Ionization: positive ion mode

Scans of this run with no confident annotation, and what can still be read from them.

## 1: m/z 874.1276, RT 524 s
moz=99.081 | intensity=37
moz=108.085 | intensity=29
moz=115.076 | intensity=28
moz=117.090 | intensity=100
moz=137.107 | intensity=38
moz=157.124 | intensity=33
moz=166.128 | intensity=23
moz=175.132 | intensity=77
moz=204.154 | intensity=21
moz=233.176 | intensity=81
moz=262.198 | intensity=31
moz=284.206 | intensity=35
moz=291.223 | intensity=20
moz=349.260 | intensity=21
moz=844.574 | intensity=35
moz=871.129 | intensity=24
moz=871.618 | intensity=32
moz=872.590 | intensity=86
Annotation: Tentatively Acetoacetyl-CoA, CC(=O)CC(=O)SCCNC(=O)CCNC(=O)C(O)C(C)(C)COP(=O)(O)OP(=O)(O)OCC1OC(n2cnc3c(N)ncnc32)C(O)C1OP(=O)(O)O or a related isomer (C25H40N7O18P3S, [M+Na]+). A better scan would help confirm this. (p = 0.52).
Candidates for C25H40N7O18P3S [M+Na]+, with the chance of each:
Acetoacetyl-CoA, CC(=O)CC(=O)SCCNC(=O)CCNC(=O)C(O)C(C)(C)COP(=O)(O)OP(=O)(O)OCC1OC(n2cnc3c(N)ncnc32)C(O)C1OP(=O)(O)O 0.27
not listed 0.73

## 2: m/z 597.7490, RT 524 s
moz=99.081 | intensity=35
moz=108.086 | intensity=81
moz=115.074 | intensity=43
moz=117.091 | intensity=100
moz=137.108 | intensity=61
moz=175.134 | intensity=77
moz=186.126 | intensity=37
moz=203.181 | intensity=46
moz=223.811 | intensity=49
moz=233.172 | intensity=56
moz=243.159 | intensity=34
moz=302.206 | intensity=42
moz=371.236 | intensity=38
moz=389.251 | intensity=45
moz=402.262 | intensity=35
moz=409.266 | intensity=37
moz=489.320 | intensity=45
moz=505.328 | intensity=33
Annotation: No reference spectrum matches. Formula: undetermined. By mass alone: 117.091 C6H13O2+.

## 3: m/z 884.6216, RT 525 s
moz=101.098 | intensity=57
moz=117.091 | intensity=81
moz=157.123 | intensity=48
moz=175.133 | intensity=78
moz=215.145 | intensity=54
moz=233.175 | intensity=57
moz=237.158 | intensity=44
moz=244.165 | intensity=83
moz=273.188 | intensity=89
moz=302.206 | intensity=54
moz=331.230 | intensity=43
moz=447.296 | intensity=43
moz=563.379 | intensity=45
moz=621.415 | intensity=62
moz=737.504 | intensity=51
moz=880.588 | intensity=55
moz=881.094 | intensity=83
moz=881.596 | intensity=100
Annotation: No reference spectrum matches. Formula: undetermined. By mass alone: 117.091 C6H13O2+.

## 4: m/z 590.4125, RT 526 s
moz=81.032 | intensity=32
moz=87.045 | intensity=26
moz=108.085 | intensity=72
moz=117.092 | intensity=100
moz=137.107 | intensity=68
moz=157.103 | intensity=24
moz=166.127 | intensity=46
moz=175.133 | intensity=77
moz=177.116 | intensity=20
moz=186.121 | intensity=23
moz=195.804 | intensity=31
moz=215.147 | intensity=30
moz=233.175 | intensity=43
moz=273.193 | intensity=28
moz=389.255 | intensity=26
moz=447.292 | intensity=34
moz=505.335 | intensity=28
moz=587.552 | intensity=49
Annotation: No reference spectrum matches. Formula: undetermined. By mass alone: 137.107 C8H13N2+.

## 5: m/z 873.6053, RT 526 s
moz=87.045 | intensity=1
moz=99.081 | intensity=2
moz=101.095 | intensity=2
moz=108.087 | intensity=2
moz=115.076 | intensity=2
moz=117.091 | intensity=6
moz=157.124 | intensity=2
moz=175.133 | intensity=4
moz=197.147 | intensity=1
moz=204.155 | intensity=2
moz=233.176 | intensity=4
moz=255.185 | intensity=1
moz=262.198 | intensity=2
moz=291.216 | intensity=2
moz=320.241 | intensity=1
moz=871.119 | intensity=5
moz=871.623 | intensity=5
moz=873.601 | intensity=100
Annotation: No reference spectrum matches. Formula: undetermined. By mass alone: 117.091 C6H13O2+, 115.076 C6H11O2+, 99.081 C6H11O+.

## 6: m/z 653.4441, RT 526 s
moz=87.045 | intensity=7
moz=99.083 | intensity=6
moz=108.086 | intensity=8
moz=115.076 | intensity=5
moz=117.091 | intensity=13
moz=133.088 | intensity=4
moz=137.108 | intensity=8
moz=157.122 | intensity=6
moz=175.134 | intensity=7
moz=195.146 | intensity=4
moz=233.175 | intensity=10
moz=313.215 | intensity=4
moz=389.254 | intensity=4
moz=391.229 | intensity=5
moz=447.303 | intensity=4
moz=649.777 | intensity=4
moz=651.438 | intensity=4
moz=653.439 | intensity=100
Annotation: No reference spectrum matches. Formula: undetermined. By mass alone: 157.122 C9H17O2+, 137.108 C8H13N2+, 117.091 C6H13O2+, 115.076 C6H11O2+.

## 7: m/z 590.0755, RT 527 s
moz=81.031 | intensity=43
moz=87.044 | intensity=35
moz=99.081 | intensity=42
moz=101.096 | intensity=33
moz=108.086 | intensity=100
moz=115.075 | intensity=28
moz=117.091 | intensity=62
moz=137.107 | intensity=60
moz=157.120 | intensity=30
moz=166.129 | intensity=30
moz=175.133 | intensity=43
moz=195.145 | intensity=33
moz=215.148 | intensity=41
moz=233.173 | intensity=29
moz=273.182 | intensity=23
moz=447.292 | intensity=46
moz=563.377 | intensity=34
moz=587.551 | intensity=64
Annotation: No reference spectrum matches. Formula: undetermined. By mass alone: 137.107 C8H13N2+, 117.091 C6H13O2+, 115.075 C6H11O2+, 101.096 C6H13O+, 87.044 C4H7O2+.

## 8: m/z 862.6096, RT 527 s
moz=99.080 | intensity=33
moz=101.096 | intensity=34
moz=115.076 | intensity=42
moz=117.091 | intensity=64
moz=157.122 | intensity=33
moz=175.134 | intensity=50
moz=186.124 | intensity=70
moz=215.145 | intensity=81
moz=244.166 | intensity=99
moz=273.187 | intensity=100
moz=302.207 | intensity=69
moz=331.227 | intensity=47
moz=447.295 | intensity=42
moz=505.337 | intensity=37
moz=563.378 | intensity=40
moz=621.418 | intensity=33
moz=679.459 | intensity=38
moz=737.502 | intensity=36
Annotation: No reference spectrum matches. Formula: undetermined. By mass alone: 117.091 C6H13O2+, 115.076 C6H11O2+, 99.080 C6H11O+.

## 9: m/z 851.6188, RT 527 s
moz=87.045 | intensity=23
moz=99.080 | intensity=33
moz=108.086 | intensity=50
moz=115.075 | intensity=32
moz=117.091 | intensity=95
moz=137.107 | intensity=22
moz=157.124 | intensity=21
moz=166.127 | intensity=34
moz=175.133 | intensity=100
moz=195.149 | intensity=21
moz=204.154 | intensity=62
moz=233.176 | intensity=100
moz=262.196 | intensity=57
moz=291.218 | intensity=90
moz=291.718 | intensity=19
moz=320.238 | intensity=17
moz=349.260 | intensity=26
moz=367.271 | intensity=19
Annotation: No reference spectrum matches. Formula: undetermined. By mass alone: 137.107 C8H13N2+, 117.091 C6H13O2+, 99.080 C6H11O+.

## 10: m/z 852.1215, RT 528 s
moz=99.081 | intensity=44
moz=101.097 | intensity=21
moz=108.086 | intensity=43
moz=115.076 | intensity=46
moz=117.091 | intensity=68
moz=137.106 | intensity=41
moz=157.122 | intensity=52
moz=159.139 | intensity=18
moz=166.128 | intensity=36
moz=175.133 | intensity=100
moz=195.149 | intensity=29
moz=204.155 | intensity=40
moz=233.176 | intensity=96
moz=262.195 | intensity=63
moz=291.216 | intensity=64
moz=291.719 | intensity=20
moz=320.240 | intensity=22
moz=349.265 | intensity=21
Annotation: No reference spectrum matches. Formula: undetermined. By mass alone: 157.122 C9H17O2+, 117.091 C6H13O2+, 115.076 C6H11O2+.

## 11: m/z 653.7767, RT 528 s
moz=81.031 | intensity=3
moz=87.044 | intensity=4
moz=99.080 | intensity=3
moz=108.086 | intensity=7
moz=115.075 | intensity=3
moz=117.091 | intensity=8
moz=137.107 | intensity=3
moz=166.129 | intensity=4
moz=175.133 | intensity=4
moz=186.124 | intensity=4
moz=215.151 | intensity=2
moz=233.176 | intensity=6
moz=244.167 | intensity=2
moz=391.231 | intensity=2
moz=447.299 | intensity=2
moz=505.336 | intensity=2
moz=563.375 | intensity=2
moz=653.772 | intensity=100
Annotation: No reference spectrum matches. Formula: undetermined. By mass alone: 137.107 C8H13N2+, 117.091 C6H13O2+, 87.044 C4H7O2+.

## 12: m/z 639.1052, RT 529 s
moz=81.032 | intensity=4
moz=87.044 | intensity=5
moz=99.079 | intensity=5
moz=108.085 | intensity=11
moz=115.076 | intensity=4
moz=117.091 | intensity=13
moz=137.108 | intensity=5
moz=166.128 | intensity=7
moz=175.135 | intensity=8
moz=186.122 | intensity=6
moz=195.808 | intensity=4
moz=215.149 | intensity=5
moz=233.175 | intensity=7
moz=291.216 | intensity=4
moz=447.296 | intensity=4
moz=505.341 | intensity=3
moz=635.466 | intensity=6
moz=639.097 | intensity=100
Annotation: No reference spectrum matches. Formula: undetermined. By mass alone: 117.091 C6H13O2+, 87.044 C4H7O2+.

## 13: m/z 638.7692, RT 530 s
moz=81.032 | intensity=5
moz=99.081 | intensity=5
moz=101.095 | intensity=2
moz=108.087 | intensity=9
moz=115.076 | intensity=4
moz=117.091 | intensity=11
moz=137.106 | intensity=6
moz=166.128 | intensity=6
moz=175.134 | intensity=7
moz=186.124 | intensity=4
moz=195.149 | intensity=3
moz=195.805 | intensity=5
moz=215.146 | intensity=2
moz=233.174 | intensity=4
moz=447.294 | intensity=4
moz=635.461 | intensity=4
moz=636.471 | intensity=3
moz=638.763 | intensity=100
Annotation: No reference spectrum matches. Formula: undetermined. By mass alone: 117.091 C6H13O2+, 99.081 C6H11O+.

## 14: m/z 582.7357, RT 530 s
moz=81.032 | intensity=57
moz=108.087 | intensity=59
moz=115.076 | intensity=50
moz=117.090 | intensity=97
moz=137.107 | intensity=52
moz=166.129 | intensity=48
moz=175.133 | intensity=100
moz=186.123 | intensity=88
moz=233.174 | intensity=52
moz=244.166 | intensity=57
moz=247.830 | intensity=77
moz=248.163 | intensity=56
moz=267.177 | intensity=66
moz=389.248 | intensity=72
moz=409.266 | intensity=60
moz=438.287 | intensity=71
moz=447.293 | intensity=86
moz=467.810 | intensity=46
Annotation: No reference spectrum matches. Formula: undetermined. By mass alone: 137.107 C8H13N2+, 115.076 C6H11O2+.

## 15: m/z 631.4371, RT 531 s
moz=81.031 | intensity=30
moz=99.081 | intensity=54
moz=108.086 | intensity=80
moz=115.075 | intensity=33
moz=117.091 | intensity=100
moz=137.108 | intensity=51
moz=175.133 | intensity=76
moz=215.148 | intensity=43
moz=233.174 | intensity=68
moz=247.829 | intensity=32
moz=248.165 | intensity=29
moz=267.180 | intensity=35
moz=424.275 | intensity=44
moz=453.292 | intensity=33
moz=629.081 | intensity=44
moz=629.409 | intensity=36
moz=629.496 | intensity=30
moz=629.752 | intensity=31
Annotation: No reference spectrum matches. Formula: undetermined. By mass alone: 117.091 C6H13O2+, 115.075 C6H11O2+.

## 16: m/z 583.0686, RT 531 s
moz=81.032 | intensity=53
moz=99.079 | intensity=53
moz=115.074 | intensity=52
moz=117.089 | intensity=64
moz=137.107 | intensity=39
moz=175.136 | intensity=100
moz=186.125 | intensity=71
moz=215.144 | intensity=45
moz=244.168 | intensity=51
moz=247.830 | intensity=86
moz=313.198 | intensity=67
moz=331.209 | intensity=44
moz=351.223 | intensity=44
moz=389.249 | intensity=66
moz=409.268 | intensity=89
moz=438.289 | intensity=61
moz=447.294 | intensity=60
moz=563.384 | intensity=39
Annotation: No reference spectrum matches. Formula: undetermined. By mass alone: 137.107 C8H13N2+.

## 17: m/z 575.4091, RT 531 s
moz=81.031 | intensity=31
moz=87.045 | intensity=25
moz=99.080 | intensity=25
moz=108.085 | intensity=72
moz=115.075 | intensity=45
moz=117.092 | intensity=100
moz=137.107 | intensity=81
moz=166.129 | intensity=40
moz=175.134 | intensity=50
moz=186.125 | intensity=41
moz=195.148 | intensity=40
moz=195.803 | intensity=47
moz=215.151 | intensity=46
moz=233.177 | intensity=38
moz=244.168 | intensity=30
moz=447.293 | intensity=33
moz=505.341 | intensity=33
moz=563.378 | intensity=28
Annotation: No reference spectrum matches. Formula: undetermined. By mass alone: 137.107 C8H13N2+, 115.075 C6H11O2+, 87.045 C4H7O2+.

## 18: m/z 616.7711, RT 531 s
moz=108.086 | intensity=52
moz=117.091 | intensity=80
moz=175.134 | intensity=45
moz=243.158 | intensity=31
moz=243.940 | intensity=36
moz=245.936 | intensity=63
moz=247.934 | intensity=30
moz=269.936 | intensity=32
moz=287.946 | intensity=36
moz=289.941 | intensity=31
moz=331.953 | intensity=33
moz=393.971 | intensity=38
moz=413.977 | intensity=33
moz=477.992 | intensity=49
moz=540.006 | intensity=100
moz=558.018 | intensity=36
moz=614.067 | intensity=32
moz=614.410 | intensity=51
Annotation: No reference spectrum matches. Formula: undetermined. By mass alone: 117.091 C6H13O2+.

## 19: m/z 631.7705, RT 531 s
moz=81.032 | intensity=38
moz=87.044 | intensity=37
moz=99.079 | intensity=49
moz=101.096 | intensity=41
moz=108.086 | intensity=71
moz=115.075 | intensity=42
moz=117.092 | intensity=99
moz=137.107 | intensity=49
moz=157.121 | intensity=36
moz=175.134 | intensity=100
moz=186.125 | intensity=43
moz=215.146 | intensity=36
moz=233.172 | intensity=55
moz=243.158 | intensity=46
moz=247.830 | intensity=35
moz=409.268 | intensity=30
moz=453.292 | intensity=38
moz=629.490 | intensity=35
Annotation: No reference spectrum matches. Formula: undetermined. By mass alone: 137.107 C8H13N2+, 115.075 C6H11O2+, 101.096 C6H13O+, 87.044 C4H7O2+.

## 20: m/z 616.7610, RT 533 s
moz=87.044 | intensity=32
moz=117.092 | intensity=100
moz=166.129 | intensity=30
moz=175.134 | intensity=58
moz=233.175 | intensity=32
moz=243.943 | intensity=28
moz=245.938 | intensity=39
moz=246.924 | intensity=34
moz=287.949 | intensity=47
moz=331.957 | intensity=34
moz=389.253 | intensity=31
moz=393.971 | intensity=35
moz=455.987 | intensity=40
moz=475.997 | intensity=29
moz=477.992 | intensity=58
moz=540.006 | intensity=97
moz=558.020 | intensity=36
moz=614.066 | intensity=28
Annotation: Reads as inorganic or metal-containing ion. A better scan would help confirm this. (p = 0.77)

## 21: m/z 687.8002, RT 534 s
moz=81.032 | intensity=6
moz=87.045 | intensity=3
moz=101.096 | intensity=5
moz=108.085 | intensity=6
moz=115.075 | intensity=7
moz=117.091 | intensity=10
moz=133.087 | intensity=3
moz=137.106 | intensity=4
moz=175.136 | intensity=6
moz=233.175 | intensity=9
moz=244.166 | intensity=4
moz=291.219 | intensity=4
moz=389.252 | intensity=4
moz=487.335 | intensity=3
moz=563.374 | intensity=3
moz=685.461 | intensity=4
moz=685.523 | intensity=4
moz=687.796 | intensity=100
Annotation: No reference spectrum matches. Formula: undetermined. By mass alone: 117.091 C6H13O2+, 115.075 C6H11O2+, 101.096 C6H13O+.

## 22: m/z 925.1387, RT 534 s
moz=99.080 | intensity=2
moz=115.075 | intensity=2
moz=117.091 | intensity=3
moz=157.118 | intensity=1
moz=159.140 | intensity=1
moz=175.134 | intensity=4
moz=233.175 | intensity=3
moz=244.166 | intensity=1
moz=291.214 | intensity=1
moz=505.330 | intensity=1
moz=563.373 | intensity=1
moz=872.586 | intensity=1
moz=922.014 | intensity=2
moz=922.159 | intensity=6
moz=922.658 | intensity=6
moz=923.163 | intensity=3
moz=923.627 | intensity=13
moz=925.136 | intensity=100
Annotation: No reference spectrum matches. Formula: undetermined. By mass alone: 117.091 C6H13O2+, 115.075 C6H11O2+.

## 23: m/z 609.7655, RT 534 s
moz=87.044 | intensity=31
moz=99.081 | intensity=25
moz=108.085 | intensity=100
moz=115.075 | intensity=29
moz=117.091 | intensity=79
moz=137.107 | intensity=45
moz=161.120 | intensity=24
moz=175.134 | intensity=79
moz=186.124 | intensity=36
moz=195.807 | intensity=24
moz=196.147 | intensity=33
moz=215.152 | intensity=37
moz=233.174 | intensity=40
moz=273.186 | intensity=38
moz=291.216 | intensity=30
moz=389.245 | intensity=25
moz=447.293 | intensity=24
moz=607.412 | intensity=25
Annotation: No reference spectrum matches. Formula: undetermined. By mass alone: 137.107 C8H13N2+, 117.091 C6H13O2+, 115.075 C6H11O2+, 87.044 C4H7O2+.

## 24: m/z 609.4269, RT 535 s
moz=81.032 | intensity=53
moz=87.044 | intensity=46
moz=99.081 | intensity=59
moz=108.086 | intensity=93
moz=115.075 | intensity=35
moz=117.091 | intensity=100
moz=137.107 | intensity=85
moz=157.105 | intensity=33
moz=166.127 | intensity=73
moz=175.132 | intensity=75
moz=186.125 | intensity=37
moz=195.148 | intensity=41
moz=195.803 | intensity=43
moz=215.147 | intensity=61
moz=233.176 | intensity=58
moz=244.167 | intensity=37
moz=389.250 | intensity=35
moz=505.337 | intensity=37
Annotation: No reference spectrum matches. Formula: undetermined. By mass alone: 137.107 C8H13N2+, 117.091 C6H13O2+, 115.075 C6H11O2+, 87.044 C4H7O2+.

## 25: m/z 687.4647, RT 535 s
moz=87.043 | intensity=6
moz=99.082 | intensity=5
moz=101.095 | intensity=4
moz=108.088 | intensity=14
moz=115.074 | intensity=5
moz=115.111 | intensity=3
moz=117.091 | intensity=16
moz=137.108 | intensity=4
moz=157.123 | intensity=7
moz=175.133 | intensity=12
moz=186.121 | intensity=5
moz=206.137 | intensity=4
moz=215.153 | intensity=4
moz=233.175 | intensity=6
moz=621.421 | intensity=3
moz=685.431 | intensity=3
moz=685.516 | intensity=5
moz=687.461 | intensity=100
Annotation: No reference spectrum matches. Formula: undetermined. By mass alone: 157.123 C9H17O2+, 117.091 C6H13O2+, 87.043 C4H7O2+.
